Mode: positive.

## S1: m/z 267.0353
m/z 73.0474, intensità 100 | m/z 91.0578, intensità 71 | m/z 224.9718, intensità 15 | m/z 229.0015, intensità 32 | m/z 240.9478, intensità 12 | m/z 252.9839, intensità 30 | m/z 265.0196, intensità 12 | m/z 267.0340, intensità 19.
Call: Reads as siloxane background ion. This scan alone may not settle the call. RT 0.6 min.

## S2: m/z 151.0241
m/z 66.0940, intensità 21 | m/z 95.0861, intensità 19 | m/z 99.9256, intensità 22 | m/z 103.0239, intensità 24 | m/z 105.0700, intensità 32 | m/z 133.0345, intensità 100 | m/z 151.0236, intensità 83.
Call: No confident match or formula. RT 0.6 min.

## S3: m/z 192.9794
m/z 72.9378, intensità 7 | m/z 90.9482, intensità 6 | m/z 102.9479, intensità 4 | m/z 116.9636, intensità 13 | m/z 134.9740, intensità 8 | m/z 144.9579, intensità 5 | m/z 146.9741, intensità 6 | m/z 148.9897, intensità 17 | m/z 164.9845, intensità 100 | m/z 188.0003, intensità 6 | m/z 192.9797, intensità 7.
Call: Reads as inorganic or metal-containing ion. RT 0.6 min.

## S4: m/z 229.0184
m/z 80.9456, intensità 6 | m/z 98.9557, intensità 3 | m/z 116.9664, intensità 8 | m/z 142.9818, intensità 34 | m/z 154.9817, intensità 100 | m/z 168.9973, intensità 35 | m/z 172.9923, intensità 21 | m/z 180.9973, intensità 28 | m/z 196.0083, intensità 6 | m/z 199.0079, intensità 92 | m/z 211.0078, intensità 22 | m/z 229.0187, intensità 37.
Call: Mass differences fit H2O to 211.0078, CH2O to 199.0079, C2H4O2 to 168.9973. RT 0.6 min.

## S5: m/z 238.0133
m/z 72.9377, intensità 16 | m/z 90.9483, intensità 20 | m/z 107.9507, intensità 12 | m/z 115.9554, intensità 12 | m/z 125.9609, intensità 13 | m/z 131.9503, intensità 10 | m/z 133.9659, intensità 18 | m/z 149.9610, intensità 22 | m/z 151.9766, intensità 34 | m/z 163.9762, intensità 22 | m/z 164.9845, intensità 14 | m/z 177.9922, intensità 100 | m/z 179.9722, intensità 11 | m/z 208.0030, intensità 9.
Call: Reads as inorganic or metal-containing ion. RT 0.6 min.

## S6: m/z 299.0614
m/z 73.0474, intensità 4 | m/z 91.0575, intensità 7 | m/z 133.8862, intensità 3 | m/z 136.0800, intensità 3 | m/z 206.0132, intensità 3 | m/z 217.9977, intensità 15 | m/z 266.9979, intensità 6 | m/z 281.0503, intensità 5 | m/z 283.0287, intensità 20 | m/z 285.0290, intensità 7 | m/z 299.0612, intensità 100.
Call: Reads as metal adduct ion. RT 0.6 min.

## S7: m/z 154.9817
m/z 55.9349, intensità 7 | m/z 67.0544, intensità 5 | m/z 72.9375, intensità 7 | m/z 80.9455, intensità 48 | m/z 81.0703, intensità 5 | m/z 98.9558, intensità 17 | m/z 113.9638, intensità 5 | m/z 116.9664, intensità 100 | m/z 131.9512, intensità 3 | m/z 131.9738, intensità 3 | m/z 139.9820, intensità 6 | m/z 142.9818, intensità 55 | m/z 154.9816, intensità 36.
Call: Reads as inorganic or metal-containing ion. RT 0.6 min.

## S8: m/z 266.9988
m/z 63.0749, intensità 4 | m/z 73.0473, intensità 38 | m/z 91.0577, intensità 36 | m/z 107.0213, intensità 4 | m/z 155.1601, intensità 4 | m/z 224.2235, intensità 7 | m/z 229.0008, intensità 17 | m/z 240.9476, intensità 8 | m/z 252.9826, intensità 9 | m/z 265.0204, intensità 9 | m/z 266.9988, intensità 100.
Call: Reads as metal adduct ion. RT 0.6 min.

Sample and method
Species: Synechococcus elongatus
Acquired on: Q Exactive HF
Preparation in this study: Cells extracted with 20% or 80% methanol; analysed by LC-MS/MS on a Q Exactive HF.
Genotype: wild type
Extract: 20% methanol
Strain: PCC 7942
Dataset: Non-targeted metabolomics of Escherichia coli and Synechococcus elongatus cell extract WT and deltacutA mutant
